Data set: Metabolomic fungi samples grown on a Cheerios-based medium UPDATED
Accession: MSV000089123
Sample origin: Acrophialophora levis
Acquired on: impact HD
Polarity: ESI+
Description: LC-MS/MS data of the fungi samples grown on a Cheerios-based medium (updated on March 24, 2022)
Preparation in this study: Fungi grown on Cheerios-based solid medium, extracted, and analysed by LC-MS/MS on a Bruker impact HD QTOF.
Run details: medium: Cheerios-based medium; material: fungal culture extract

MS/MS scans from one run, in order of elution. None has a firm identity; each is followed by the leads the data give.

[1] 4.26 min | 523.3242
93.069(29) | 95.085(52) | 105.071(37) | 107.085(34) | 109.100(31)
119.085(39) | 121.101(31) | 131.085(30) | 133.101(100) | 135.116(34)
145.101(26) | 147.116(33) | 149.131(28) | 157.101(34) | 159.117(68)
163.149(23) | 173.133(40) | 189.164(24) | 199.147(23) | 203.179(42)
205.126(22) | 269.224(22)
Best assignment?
Low-mass fragments fit 159.117 C12H15+, 157.101 C12H13+, 147.116 C11H15+, 145.101 C11H13+, 135.116 C10H15+, 133.101 C10H13+, 131.085 C10H11+, 121.101 C9H13+, 119.085 C9H11+, 109.100 C8H13+, 107.085 C8H11+, 95.085 C7H11+, 93.069 C7H9+. No formula scored well. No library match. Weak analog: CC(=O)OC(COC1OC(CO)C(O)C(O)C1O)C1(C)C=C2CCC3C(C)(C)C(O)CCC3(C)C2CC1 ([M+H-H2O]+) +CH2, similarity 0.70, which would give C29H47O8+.

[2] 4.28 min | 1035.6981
95.085(31) C7H11+ | 119.085(19) C9H11+ | 121.101(25) C9H13+ | 133.101(55) C10H13+ | 135.116(21) C10H15+
155.143(25) C10H19O+ | 159.116(36) C12H15+ | 165.162(25) | 167.142(31) C11H19O+ | 203.179(50) C15H23+
205.122(29) C13H17O2+ | 223.133(19) | 269.228(19) | 289.180(40) C18H25O3+ | 307.191(22)
425.305(36) C28H41O3+ | 443.317(100) | 444.319(22) | 455.316(22) C29H43O4+ | 473.324(22) C29H45O5+
549.341(49) | 550.343(27)
What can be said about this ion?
Tentative composition C58H99O15+. Confidence 0.57.

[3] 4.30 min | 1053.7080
95.085(18) C7H11+ | 121.101(23) C9H13+ | 133.101(54) C10H13+ | 135.116(18) C10H15+ | 141.127(20) C9H17O+
159.116(38) C12H15+ | 165.164(26) C12H21+ | 167.141(24) | 189.165(25) | 203.178(59)
221.191(20) | 223.131(27) C13H19O3+ | 259.243(22) | 269.228(23) | 287.238(21)
289.180(51) C18H25O3+ | 307.190(33) C18H27O4+ | 425.305(31) C28H41O3+ | 443.316(100) C28H43O4+ | 444.319(39)
461.330(17) | 549.343(32)
What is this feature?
Tentative composition C58H101O16+. Confidence 0.83.

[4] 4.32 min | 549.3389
113.059(4) C6H9O2+ | 123.080(10) | 133.100(5) C10H13+ | 163.072(4) | 208.145(8)
209.148(4) | 219.136(4) | 237.110(5) C13H17O4+ | 281.136(4) | 291.195(8) C18H27O3+
292.198(4) | 295.156(4) | 303.193(10) C19H27O3+ | 347.183(4) | 439.324(4) C22H47O8+
485.323(5) C28H46NaO5+ (CH2O2 + H2O lost) | 487.340(100) C28H48NaO5+ (CH2O3 lost) | 488.341(27) | 501.324(4) | 531.337(4)
547.333(8) | 549.339(58)
Best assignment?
Tentative composition C29H50NaO8+. This scan alone may not settle the call. Confidence 0.80.

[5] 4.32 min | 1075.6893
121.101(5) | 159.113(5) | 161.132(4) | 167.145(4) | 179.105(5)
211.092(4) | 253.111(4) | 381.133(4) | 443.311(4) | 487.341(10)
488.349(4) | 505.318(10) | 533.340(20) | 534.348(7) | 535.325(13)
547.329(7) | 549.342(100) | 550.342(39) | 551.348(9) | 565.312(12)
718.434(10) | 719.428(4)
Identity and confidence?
Tentative composition C58H100NaO16+. This ion alone may not settle the call. Much of the strong signal is not assigned to this ion.

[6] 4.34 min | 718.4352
97.063(1) | 123.042(2) | 137.057(1) C6H10NaO2+ | 181.085(2) C10H13O3+ | 197.076(2) C5H13N2O6+
209.073(1) | 211.092(1) C6H15N2O6+ | 237.108(1) | 255.124(1) C14H15N4O+ | 295.159(1) C10H23N4O6+
329.152(1) C23H21O2+ | 353.191(1) | 369.187(1) | 387.206(1) | 391.249(1)
399.201(1) C20H31O8+ | 478.232(3) | 530.356(1) | 576.360(1) | 647.400(10)
648.410(2) | 718.436(100) precursor
Best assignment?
Tentative composition C35H61N5NaO9+. This ion alone may not settle the call. Confidence 0.87.

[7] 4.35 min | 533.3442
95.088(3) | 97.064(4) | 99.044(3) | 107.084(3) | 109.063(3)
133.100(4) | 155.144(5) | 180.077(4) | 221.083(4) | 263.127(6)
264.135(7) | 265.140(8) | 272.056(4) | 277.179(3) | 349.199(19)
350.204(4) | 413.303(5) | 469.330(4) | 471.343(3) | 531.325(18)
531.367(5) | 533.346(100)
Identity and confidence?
Low-mass fragments fit 133.100 C10H13+, 99.044 C5H7O2+. Ranked ion formulas (unconfirmed): C29H50NaO7+ (70% of fragment height). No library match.

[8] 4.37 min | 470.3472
95.049(31) C6H7O+ | 95.085(48) C7H11+ | 107.085(100) C8H11+ | 109.101(32) C8H13+ | 119.085(41) C9H11+
121.100(42) C9H13+ | 123.116(38) C9H15+ | 133.101(61) C10H13+ | 137.132(26) C10H17+ | 145.101(38) C11H13+
147.117(29) C11H15+ | 149.096(27) C10H13O+ | 149.132(25) C11H17+ | 159.116(32) C12H15+ | 167.106(38) C10H15O2+
173.133(34) | 185.129(21) | 199.147(23) C15H19+ | 203.180(24) C15H23+ | 271.205(21)
387.288(36) C25H39O3+ (CH9NO3 lost) | 435.327(22)
What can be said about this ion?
Tentative composition C26H48NO6+. Confidence 0.81.
